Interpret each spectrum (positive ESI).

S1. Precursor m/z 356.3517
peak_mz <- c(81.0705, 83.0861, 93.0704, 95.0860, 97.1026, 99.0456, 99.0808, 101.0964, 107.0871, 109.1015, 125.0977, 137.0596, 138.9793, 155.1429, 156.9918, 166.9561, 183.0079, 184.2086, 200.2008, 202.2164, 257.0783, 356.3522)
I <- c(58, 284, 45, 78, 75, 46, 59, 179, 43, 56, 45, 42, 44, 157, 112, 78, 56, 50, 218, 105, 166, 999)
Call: Best ion formula, uncertain: C22H46NO2+. Elutes at 4.2 min.

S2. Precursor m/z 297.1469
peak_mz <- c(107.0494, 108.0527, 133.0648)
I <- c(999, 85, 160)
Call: Likely formula C19H20O3 ([M+H]+, ion C19H21O3+). (p = 0.87). Elutes at 4.2 min.
Possible structures for C19H20O3 [M+H]+ (probability): 0.37 Platyphyllenone, O=C(C=CCCc1ccc(O)cc1)CCc1ccc(O)cc1; 0.63 not listed
Fragment ions: 133.0648: C9H9O+; 107.0494: C7H7O+

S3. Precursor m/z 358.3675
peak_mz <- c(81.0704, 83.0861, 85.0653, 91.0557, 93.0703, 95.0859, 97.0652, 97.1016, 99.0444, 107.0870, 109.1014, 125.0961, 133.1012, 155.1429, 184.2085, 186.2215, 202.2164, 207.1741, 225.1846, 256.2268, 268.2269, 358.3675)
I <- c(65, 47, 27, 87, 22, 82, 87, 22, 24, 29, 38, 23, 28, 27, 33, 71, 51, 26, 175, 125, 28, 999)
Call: Best ion formula, uncertain: C22H48NO2+. A better scan would help confirm this. Elutes at 4.3 min.

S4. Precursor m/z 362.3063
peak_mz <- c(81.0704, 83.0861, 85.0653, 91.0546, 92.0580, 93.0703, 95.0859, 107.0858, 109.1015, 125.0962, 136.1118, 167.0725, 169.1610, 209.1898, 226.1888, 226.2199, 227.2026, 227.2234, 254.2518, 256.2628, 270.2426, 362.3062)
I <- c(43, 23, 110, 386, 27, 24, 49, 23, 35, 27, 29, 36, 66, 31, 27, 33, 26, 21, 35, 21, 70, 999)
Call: [M]+ of C23H40NO2; a weak lead is C[N+](C)(CCCCCCCCCCCCCC(=O)O)Cc1ccccc1 or something close to it. (p = 0.68). Elutes at 4.5 min.
Possible structures for C23H40NO2 [M]+ (probability): 0.68 C[N+](C)(CCCCCCCCCCCCCC(=O)O)Cc1ccccc1; 0.32 not listed
Fragment ions: 362.3062: C23H40NO2+ (precursor); 270.2426: C16H32NO2+ (loss of C7H8); 256.2628: C16H34NO+; 209.1898: C14H25O+; 136.1118: C9H14N+; 125.0962: C8H13O+; 109.1015: C8H13+; 107.0858: C8H11+; 95.0859: C7H11+; 93.0703: C7H9+; 91.0546: C7H7+; 85.0653: C5H9O+; 83.0861: C6H11+; 81.0704: C6H9+

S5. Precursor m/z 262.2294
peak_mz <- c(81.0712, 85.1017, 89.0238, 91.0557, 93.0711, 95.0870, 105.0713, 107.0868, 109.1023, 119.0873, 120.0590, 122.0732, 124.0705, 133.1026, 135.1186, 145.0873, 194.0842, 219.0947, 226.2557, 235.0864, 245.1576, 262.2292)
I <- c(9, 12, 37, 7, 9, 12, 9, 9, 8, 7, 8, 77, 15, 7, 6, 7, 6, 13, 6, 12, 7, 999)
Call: By mass alone: 85.1017 C6H13+. No confident formula. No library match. Elutes at 4.6 min.

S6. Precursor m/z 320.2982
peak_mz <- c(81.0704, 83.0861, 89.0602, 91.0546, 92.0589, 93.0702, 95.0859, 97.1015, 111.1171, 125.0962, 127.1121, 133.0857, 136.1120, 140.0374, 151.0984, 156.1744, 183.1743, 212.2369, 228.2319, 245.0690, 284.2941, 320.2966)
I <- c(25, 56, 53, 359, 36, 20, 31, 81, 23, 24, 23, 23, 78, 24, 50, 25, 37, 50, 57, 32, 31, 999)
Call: By mass alone: 111.1171 C8H15+, 97.1015 C7H13+, 95.0859 C7H11+, 93.0702 C7H9+, 91.0546 C7H7+, 89.0602 C4H9O2+, 83.0861 C6H11+, 81.0704 C6H9+. Often a marker: 91.0546 (benzyl or tropylium); isomers are possible. No confident formula. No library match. Elutes at 4.6 min.

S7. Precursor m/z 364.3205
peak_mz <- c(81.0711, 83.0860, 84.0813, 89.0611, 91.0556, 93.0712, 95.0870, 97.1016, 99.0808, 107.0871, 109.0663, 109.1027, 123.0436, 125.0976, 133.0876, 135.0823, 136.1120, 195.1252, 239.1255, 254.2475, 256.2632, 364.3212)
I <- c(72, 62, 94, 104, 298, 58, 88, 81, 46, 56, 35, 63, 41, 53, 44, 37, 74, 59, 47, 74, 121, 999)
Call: The ion is C23H42NO2+. Another ion of the same compound would help confirm this. Elutes at 4.7 min.

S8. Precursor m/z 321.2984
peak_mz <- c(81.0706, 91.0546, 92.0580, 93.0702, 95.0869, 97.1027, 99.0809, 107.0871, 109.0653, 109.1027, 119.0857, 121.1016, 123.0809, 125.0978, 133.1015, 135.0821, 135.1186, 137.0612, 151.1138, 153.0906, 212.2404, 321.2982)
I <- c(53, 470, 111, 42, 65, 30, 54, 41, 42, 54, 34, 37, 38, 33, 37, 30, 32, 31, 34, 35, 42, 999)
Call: Best ion formula, uncertain: C21H38NO+. The selected precursor is its M+1 isotope peak. (p = 0.80). Elutes at 4.7 min.

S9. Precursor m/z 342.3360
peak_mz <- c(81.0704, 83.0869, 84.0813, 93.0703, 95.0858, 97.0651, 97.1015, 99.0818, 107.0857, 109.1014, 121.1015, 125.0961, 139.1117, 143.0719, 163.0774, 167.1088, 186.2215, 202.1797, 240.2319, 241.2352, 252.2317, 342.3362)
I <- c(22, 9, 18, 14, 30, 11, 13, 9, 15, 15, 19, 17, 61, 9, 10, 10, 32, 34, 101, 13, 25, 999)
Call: Best ion formula, uncertain: C21H44NO2+. (p = 0.83). Elutes at 4.8 min.
Possible structures for C21H43NO2 [M+H]+ (probability): 0.10 3-amino-3-hexadec-1-en-4-ylpentane-1,5-diol, C=CCC(CCCCCCCCCCCC)C(N)(CCO)CCO; 0.90 not listed
Fragment ions: 342.3362: C21H44NO2+ (precursor); 240.2319: C15H30NO+; 202.1797: C11H24NO2+; 186.2215: C12H28N+; 139.1117: C9H15O+; 125.0961: C8H13O+; 121.1015: C9H13+; 109.1014: C8H13+; 107.0857: C8H11+; 97.1015: C7H13+; 97.0651: C6H9O+; 95.0858: C7H11+; 93.0703: C7H9+; 84.0813: C5H10N+; 81.0704: C6H9+

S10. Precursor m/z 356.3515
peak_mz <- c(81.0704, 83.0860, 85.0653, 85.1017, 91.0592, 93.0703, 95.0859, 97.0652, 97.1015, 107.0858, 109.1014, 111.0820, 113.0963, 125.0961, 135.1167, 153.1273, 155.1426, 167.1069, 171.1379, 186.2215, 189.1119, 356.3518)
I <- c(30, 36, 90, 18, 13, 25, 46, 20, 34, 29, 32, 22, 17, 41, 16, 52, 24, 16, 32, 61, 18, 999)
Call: Best ion formula, uncertain: C22H46NO2+. (p = 0.82). Elutes at 4.9 min.
Fragment ions: 356.3518: C22H46NO2+ (precursor); 186.2215: C12H28N+; 171.1379: C10H19O2+; 155.1426: C10H19O+; 153.1273: C10H17O+; 135.1167: C10H15+; 125.0961: C8H13O+; 113.0963: C7H13O+; 109.1014: C8H13+; 107.0858: C8H11+; 97.1015: C7H13+; 97.0652: C6H9O+; 95.0859: C7H11+; 93.0703: C7H9+; 85.1017: C6H13+; 85.0653: C5H9O+; 83.0860: C6H11+; 81.0704: C6H9+

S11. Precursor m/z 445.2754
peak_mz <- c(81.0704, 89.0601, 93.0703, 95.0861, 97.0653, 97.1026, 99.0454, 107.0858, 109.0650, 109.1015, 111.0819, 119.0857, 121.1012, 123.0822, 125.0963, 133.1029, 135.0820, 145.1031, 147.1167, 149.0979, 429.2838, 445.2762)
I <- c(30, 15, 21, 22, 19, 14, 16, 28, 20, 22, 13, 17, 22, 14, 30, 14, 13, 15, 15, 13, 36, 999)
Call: By mass alone: 147.1167 C11H15+, 125.0963 C8H13O+, 121.1012 C9H13+, 119.0857 C9H11+, 109.1015 C8H13+, 109.0650 C7H9O+, 107.0858 C8H11+, 97.0653 C6H9O+, 95.0861 C7H11+, 93.0703 C7H9+, 89.0601 C4H9O2+, 81.0704 C6H9+. Often a marker: 89.0601 (polyethylene glycol unit); isomers are possible. No confident formula. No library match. Elutes at 4.9 min.

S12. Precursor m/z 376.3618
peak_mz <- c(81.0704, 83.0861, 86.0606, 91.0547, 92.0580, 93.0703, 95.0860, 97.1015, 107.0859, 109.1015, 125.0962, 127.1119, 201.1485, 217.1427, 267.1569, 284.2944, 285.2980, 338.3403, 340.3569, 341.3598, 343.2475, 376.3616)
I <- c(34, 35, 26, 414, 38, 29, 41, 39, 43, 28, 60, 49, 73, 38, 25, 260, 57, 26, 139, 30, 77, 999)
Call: By mass alone: 127.1119 C8H15O+, 125.0962 C8H13O+, 109.1015 C8H13+, 107.0859 C8H11+, 97.1015 C7H13+, 95.0860 C7H11+, 93.0703 C7H9+, 91.0547 C7H7+, 86.0606 C4H8NO+, 83.0861 C6H11+, 81.0704 C6H9+. Often a marker: 91.0547 (benzyl or tropylium); isomers are possible. No confident formula. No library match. Elutes at 5.0 min.

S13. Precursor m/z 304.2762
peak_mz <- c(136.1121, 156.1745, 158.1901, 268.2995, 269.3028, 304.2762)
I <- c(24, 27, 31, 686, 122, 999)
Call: Best ion formula, uncertain: C18H39ClN+. A better scan would help confirm this. (p = 0.90). Elutes at 5.0 min.
Possible structures for C18H39ClN [M]+ (probability): 0.15 CCCCCCCC[N+](C)(C)CCCCCCCCCl (in silico); 0.85 not listed
Fragment ions: 304.2762: C18H39ClN+ (precursor); 268.2995: C18H38N+ (loss of HCl); 158.1901: C10H24N+

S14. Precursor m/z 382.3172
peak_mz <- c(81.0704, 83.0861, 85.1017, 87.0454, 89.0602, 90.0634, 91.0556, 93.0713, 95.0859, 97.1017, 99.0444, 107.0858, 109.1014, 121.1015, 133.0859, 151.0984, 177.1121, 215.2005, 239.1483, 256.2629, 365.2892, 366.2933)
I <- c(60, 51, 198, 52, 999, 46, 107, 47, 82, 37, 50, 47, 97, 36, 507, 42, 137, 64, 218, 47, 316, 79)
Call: [M+NH4]+ of C19H40O6; a weak lead is 3,6,9,12,15-Pentaoxatetracosan-1-ol, CCCCCCCCCOCCOCCOCCOCCOCCO or something close to it. Likely class: Organooxygen compounds. (p = 0.51). Elutes at 5.2 min.
Possible structures for C19H40O6 [M+NH4]+ (probability): 0.32 3,6,9,12,15-Pentaoxatetracosan-1-ol, CCCCCCCCCOCCOCCOCCOCCOCCO; 0.68 not listed
Fragment ions: 365.2892: C19H41O6+ (loss of NH3); 256.2629: C16H34NO+; 239.1483: C10H23O6+; 177.1121: C8H17O4+; 133.0859: C6H13O3+; 109.1014: C8H13+; 107.0858: C8H11+; 99.0444: C5H7O2+; 95.0859: C7H11+; 89.0602: C4H9O2+; 85.1017: C6H13+; 83.0861: C6H11+; 81.0704: C6H9+

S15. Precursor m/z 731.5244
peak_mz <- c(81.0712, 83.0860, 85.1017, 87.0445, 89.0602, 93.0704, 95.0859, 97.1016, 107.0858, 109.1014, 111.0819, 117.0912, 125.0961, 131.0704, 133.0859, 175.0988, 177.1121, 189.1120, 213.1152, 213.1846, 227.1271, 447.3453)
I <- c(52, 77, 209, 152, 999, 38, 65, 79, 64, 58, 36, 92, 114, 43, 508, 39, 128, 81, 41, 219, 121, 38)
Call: By mass alone: 133.0859 C6H13O3+, 125.0961 C8H13O+, 117.0912 C6H13O2+, 109.1014 C8H13+, 107.0858 C8H11+, 97.1016 C7H13+, 95.0859 C7H11+, 89.0602 C4H9O2+, 87.0445 C4H7O2+, 85.1017 C6H13+, 83.0860 C6H11+. Often a marker: 133.0859 (polyethylene glycol unit), 89.0602 (polyethylene glycol unit); isomers are possible. No confident formula. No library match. Elutes at 5.2 min.

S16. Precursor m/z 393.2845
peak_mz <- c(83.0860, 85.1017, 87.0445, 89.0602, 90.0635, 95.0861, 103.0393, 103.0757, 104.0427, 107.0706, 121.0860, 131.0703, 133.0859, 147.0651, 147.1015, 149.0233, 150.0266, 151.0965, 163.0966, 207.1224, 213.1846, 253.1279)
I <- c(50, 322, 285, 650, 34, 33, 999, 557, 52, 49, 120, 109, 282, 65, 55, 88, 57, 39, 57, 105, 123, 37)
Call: [M+H]+ of C20H40O7; a weak lead is 2-[2-[2-[2-(2-decoxyethoxy)ethoxy]ethoxy]ethoxy]acetic acid, CCCCCCCCCCOCCOCCOCCOCCOCC(=O)O or something close to it. (p = 0.64). Elutes at 5.3 min.
Possible structures for C20H40O7 [M+H]+ (probability): 0.64 2-[2-[2-[2-(2-decoxyethoxy)ethoxy]ethoxy]ethoxy]acetic acid, CCCCCCCCCCOCCOCCOCCOCCOCC(=O)O; 0.36 not listed
Fragment ions: 213.1846: C13H25O2+; 207.1224: C9H19O5+; 163.0966: C7H15O4+; 147.1015: C7H15O3+; 147.0651: C6H11O4+; 133.0859: C6H13O3+; 131.0703: C6H11O3+; 121.0860: C5H13O3+; 107.0706: C4H11O3+; 103.0757: C5H11O2+; 103.0393: C4H7O3+; 89.0602: C4H9O2+; 87.0445: C4H7O2+; 85.1017: C6H13+; 83.0860: C6H11+

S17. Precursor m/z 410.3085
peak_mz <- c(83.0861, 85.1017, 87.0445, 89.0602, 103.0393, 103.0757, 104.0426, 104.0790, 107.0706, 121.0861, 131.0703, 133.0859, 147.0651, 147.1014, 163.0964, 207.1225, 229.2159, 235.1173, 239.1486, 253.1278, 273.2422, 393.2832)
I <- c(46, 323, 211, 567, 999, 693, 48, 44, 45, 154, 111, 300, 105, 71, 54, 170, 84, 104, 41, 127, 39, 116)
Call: [M+NH4]+ of C20H40O7; a weak lead is 2-[2-[2-[2-(2-decoxyethoxy)ethoxy]ethoxy]ethoxy]acetic acid, CCCCCCCCCCOCCOCCOCCOCCOCC(=O)O or something close to it. (p = 0.63). Elutes at 5.3 min.
Possible structures for C20H40O7 [M+NH4]+ (probability): 0.63 2-[2-[2-[2-(2-decoxyethoxy)ethoxy]ethoxy]ethoxy]acetic acid, CCCCCCCCCCOCCOCCOCCOCCOCC(=O)O; 0.37 not listed
Fragment ions: 253.1278: C10H21O7+; 239.1486: C10H23O6+; 229.2159: C14H29O2+; 207.1225: C9H19O5+; 163.0964: C7H15O4+; 147.1014: C7H15O3+; 147.0651: C6H11O4+; 133.0859: C6H13O3+; 131.0703: C6H11O3+; 121.0861: C5H13O3+; 107.0706: C4H11O3+; 103.0757: C5H11O2+; 103.0393: C4H7O3+; 89.0602: C4H9O2+; 87.0445: C4H7O2+; 85.1017: C6H13+; 83.0861: C6H11+

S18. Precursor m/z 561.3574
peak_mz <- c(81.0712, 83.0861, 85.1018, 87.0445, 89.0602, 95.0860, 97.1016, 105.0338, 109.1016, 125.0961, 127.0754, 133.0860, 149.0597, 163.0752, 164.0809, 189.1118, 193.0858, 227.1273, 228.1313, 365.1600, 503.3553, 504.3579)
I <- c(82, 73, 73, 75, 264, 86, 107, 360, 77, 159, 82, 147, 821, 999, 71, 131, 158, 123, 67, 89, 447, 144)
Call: By mass alone: 133.0860 C6H13O3+, 127.0754 C7H11O2+, 125.0961 C8H13O+, 109.1016 C8H13+, 97.1016 C7H13+, 95.0860 C7H11+, 89.0602 C4H9O2+, 87.0445 C4H7O2+, 85.1018 C6H13+, 83.0861 C6H11+. Often a marker: 89.0602 (polyethylene glycol unit); isomers are possible. No confident formula. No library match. Elutes at 5.4 min.

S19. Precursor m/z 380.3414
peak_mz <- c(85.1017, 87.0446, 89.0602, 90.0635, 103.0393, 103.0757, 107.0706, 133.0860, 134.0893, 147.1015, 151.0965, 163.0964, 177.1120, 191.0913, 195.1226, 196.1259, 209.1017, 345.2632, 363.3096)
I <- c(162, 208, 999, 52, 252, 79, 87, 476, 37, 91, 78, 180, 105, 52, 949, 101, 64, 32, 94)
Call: By mass alone: 147.1015 C7H15O3+, 133.0860 C6H13O3+, 107.0706 C4H11O3+, 103.0757 C5H11O2+, 103.0393 C4H7O3+, 89.0602 C4H9O2+, 87.0446 C4H7O2+, 85.1017 C6H13+. Often a marker: 133.0860 (polyethylene glycol unit), 89.0602 (polyethylene glycol unit); isomers are possible. No confident formula. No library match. Elutes at 5.4 min.

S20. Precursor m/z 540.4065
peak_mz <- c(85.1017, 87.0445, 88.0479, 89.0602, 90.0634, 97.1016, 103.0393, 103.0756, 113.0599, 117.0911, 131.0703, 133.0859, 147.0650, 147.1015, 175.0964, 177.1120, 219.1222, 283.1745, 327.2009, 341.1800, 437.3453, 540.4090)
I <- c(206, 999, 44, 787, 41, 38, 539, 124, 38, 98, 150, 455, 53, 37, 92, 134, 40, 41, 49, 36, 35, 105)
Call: By mass alone: 133.0859 C6H13O3+, 131.0703 C6H11O3+, 117.0911 C6H13O2+, 103.0756 C5H11O2+, 103.0393 C4H7O3+, 89.0602 C4H9O2+, 87.0445 C4H7O2+, 85.1017 C6H13+. Often a marker: 133.0859 (polyethylene glycol unit), 89.0602 (polyethylene glycol unit); isomers are possible. No confident formula. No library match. Elutes at 5.6 min.

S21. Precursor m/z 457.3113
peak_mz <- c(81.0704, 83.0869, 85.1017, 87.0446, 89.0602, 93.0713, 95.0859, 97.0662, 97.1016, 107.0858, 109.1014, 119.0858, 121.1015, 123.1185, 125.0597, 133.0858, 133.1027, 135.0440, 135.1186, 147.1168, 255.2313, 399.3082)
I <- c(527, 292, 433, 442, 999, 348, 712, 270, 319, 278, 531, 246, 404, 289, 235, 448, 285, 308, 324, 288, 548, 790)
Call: Best ion formula, uncertain: C23H46NaO7+. Another ion of the same compound would help confirm this. (p = 0.58). Elutes at 5.7 min.
Fragment ions: 399.3082: C21H44NaO5+ (loss of C2H2O2); 255.2313: C16H31O2+; 147.1168: C11H15+; 135.0440: C8H7O2+; 133.0858: C6H13O3+; 125.0597: C7H9O2+; 121.1015: C9H13+; 119.0858: C9H11+; 109.1014: C8H13+; 107.0858: C8H11+; 97.1016: C7H13+; 95.0859: C7H11+; 89.0602: C4H9O2+; 87.0446: C4H7O2+; 85.1017: C6H13+; 81.0704: C6H9+

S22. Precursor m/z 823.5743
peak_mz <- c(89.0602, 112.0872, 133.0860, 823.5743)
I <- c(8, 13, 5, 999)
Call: Likely formula C41H84O14 ([M+Na]+, ion C41H84NaO14+). Another ion of the same compound would help confirm this. (p = 0.78). Elutes at 5.9 min.
Fragment ions: 823.5743: C41H84NaO14+ (precursor); 133.0860: C6H13O3+; 89.0602: C4H9O2+

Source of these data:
Listed for the study as a whole: Homo sapiens, environmental samples
Mass spectrometer: Orbitrap (Q-Exactive)
Preparation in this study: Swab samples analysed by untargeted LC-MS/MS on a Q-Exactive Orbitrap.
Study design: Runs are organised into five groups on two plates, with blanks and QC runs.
Material: swab
